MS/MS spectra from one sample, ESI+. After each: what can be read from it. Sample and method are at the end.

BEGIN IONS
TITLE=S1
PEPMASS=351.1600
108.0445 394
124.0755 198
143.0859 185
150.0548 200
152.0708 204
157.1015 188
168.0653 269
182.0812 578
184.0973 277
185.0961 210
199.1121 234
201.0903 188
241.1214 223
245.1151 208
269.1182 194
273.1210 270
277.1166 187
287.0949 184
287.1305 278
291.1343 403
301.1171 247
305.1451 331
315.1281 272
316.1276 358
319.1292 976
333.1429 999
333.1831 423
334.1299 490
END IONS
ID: Low-mass fragments fit 157.1015 C12H13+, 152.0708 C8H10NO2+, 143.0859 C11H11+, 124.0755 C7H10NO+, 108.0445 C6H6NO+. No confident formula. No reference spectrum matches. Retention 3.7 min.

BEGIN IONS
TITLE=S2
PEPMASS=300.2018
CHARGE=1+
87.0443 999 C4H7O2+
131.0705 173 C6H11O3+ loss of C6H19NO4
208.1329 43
219.1022 48
219.1225 268 C10H19O5+ loss of C2H11NO2
237.1337 63 C10H21O6+ loss of C2H9NO
265.1092 84
268.1201 50
268.1541 332
282.1361 50
283.1168 69
END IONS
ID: Likely formula C12H26O7 ([M+NH4]+, ion C12H30NO7+). This scan alone may not settle the call. Retention 3.7 min.
Candidates for C12H26O7 [M+NH4]+, with the chance of each: COC(COCCOCCOCCOCCO)OC (22%); not listed (78%)

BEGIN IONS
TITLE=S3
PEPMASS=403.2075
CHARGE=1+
86.0601 15 C4H8NO+
86.0965 8 C5H12N+
89.0599 20 C4H9O2+
93.0700 8 C7H9+
94.0652 24 C6H8N+
95.0490 8 C6H7O+
99.0556 8 C4H7N2O+
103.0390 11 C4H7O3+
104.0708 10 C4H10NO2+
129.0657 24 C5H9N2O2+
133.0858 15 C6H13O3+
133.1016 8 C10H13+
147.0766 139 C5H11N2O3+
161.0963 12 C11H13O+
173.0568 8 C6H9N2O4+
241.1189 26 C11H17N2O4+ loss of C7H14O4
259.1290 134 C11H19N2O5+ loss of C7H12O3
273.1447 189 C12H21N2O5+ loss of C6H10O3
322.1367 10
350.1313 10
368.0983 12
368.1463 12
385.1406 9
403.2083 999 C18H31N2O8+ precursor
END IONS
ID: Tentative composition C18H31N2O8+. Another ion of the same compound would help confirm this. Retention 3.6 min.

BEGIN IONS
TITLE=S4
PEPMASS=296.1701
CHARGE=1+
87.0442 346 C4H7O2+
89.0598 497 C4H9O2+
103.0391 999 C4H7O3+ loss of C8H19NO4
103.0754 77 C5H11O2+ loss of C7H15NO5
131.0704 303 C6H11O3+ loss of C6H15NO4
133.0860 178 C6H13O3+ loss of C6H13NO4
147.0653 125 C6H11O4+ loss of C6H15NO3
163.0966 59 C7H15O4+ loss of C5H11NO3
165.1122 52 C7H17O4+ loss of C5H9NO3
175.0968 141 C8H15O4+ loss of C4H11NO3
177.1123 140 C8H17O4+ loss of C4H9NO3
191.0916 116 C8H15O5+ loss of C4H11NO2
251.1494 94 C11H23O6+ loss of CH3NO
269.1595 124 C11H25O7+ loss of HCN
278.1026 57
278.1382 94
279.1441 268 C12H23O7+ loss of NH3
END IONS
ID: Tentatively 1,4,7,10,13,16-hexaoxacyclooctadecan-2-one, O=C1COCCOCCOCCOCCOCCO1 (C12H22O7, [M+NH4]+). Retention 3.6 min.
Candidates for C12H22O7 [M+NH4]+, with the chance of each: 1,4,7,10,13,16-hexaoxacyclooctadecan-2-one, O=C1COCCOCCOCCOCCOCCO1 (66%); not listed (34%)

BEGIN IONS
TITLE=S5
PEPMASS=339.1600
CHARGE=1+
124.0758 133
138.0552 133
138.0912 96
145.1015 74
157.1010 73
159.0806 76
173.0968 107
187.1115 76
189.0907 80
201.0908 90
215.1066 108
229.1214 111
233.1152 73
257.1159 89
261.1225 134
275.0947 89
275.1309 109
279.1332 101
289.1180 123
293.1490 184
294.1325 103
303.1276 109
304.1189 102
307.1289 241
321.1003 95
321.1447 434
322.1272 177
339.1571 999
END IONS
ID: Reads as calcium adduct ion (CaC15H27N2O4+). Retention 3.6 min.

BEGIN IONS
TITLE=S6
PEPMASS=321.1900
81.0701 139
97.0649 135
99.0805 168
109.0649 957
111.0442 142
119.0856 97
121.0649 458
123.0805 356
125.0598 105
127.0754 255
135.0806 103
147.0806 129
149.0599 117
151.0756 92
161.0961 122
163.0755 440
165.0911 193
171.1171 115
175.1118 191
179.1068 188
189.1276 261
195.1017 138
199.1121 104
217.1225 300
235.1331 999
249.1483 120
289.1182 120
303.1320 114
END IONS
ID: Low-mass fragments fit 171.1171 C13H15+, 151.0756 C9H11O2+, 135.0806 C9H11O+, 127.0754 C7H11O2+, 125.0598 C7H9O2+, 123.0805 C8H11O+, 121.0649 C8H9O+, 119.0856 C9H11+, 111.0442 C6H7O2+, 109.0649 C7H9O+, 99.0805 C6H11O+, 97.0649 C6H9O+, 81.0701 C6H9+. Formula candidates: C15H29O7+, score 0.30. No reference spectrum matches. Retention 3.6 min.

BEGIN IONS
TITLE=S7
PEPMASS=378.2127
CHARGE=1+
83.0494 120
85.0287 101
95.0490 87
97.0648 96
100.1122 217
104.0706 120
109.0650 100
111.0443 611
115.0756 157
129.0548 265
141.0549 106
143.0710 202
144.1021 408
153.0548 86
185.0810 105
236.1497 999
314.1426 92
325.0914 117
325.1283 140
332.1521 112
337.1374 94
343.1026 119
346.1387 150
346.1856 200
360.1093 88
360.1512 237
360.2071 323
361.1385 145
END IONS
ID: Neutral losses: CH4O to 346.1856. Low-mass fragments fit 153.0548 C8H9O3+, 144.1021 C7H14NO2+, 143.0710 C7H11O3+, 141.0549 C7H9O3+, 129.0548 C6H9O3+, 115.0756 C6H11O2+, 111.0443 C6H7O2+, 109.0650 C7H9O+, 104.0706 C4H10NO2+, 100.1122 C6H14N+, 97.0648 C6H9O+, 95.0490 C6H7O+, 85.0287 C4H5O2+, 83.0494 C5H7O+. Formula candidates: C17H32NO8+, score 0.35. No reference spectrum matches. Retention 3.5 min.

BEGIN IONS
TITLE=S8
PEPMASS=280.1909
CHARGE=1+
85.0286 64 C4H5O2+ loss of C12H21NO
91.0541 6 C7H7+ loss of C9H19NO3
93.0700 5 C7H9+ loss of C9H17NO3
202.0862 6
202.1224 5 C13H16NO+ loss of C3H10O2
206.1172 7 C12H16NO2+ loss of C4H10O
220.0976 6
220.1333 17 C13H18NO2+ loss of C3H8O
221.0809 8
230.1183 8
234.1124 11
234.1503 9
234.1856 59 C15H24NO+ loss of CH2O2
248.0912 12
248.1284 38
262.1083 17
262.1441 57
262.1804 21 C16H24NO2+ loss of H2O
280.1910 999 C16H26NO3+ precursor
END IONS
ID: Tentative composition C16H26NO3+. Retention 3.7 min.

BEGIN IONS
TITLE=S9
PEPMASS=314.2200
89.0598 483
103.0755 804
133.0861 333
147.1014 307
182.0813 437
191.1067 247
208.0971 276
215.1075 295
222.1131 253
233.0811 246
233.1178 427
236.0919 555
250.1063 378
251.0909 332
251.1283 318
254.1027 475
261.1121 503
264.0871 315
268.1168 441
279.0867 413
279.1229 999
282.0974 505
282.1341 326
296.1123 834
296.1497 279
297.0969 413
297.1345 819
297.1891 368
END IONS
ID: Low-mass fragments fit 103.0755 C5H11O2+, 89.0598 C4H9O2+. Often a marker: 89.0598 (polyethylene glycol unit); isomers are possible. No confident formula. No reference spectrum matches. Retention 3.7 min.

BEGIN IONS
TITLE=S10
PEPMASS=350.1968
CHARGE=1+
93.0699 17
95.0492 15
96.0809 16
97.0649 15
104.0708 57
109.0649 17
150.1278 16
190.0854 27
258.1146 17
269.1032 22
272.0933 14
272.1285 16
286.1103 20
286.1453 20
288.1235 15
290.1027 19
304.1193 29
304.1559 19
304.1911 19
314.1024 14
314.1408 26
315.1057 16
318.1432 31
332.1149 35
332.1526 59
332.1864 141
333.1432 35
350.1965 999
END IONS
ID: Tentative composition C19H28NO5+. This scan alone may not settle the call. Retention 3.7 min.

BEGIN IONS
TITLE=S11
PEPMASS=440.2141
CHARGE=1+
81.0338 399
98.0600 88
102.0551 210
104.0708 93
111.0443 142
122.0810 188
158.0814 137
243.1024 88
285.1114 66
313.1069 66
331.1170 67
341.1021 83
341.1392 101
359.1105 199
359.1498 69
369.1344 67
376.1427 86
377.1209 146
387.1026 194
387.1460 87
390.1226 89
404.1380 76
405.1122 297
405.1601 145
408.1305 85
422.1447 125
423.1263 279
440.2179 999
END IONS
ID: Low-mass fragments fit 158.0814 C7H12NO3+, 122.0810 C4H12NO3+, 111.0443 C6H7O2+, 104.0708 C4H10NO2+, 102.0551 C4H8NO2+, 98.0600 C5H8NO+, 81.0338 C5H5O+. No confident formula. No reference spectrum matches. Retention 3.4 min.

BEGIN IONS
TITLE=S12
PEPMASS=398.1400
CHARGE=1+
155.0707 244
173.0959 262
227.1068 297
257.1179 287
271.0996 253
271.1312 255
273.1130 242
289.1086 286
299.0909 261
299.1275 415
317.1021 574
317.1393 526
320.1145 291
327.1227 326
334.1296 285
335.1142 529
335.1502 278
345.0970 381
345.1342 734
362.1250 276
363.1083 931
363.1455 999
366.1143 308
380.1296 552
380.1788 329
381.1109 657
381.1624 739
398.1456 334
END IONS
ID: Neutral losses: H2O to 380.1296, CH4O to 366.1143. Low-mass fragments fit 155.0707 C8H11O3+. No confident formula. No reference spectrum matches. Retention 3.7 min.

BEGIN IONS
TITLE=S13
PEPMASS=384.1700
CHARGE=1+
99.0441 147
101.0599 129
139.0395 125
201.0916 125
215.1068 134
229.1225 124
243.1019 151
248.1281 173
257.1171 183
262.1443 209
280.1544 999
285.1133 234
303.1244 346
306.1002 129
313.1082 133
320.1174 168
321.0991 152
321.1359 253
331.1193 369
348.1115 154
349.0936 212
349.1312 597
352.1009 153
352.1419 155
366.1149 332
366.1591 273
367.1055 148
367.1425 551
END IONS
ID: Reads as calcium adduct ion (CaC17H30NO6+). Retention 3.5 min.

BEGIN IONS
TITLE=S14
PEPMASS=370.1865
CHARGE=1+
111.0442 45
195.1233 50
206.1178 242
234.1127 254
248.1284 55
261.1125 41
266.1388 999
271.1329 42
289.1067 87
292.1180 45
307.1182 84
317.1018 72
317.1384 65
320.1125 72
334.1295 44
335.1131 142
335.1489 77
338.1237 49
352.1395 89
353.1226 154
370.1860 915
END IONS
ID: Likely metal adduct ion. Retention 3.7 min.

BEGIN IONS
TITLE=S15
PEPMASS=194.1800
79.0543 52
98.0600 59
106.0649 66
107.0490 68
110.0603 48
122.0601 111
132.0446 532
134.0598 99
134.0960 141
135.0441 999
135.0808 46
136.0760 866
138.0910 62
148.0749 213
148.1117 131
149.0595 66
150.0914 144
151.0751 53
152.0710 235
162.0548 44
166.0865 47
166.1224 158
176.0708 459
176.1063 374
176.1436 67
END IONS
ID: No confident formula. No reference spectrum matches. Retention 3.6 min.

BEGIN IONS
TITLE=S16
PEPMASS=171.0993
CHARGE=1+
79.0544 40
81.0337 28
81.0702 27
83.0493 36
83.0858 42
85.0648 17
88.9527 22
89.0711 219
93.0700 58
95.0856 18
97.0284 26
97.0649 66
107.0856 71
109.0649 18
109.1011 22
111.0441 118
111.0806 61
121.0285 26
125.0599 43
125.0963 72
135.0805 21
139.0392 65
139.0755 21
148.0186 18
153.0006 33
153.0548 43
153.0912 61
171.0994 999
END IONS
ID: The ion is C7H16NaO3+. Another ion of the same compound would help confirm this. Retention 3.6 min.

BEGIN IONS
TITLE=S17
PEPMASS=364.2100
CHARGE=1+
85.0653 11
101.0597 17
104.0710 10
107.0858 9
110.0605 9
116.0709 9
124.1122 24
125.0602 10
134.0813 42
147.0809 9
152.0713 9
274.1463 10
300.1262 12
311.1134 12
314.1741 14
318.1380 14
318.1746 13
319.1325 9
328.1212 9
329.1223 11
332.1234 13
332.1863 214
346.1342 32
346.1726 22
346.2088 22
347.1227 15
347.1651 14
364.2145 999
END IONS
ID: Low-mass fragments fit 134.0813 C5H12NO3+, 124.1122 C8H14N+, 101.0597 C5H9O2+, 85.0653 C5H9O+. No confident formula. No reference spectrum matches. Retention 3.5 min.

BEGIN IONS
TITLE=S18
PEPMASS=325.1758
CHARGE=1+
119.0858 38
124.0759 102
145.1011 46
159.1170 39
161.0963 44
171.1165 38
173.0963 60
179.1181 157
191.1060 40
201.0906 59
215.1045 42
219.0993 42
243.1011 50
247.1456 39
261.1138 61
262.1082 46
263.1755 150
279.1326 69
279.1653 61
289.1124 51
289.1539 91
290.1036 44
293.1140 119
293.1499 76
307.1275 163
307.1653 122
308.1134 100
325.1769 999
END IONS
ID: Reads as calcium adduct ion (CaC10H29N4O5+). Retention 3.6 min.

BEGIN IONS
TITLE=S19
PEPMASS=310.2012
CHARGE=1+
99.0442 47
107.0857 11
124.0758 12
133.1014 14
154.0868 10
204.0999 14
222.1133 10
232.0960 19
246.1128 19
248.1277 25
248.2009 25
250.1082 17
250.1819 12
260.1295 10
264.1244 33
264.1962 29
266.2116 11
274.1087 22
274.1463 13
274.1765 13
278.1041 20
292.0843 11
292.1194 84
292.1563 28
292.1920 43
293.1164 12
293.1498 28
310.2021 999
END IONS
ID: Tentative composition C17H28NO4+. Another ion of the same compound would help confirm this. Retention 3.5 min.

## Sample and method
Source given for the study: environmental samples
Mass spectrometer: Q Exactive
Preparation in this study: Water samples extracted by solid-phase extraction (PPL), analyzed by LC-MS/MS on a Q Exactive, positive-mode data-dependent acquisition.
Setting: coral reef, Moorea
Extract: solid-phase extraction (PPL)
Material: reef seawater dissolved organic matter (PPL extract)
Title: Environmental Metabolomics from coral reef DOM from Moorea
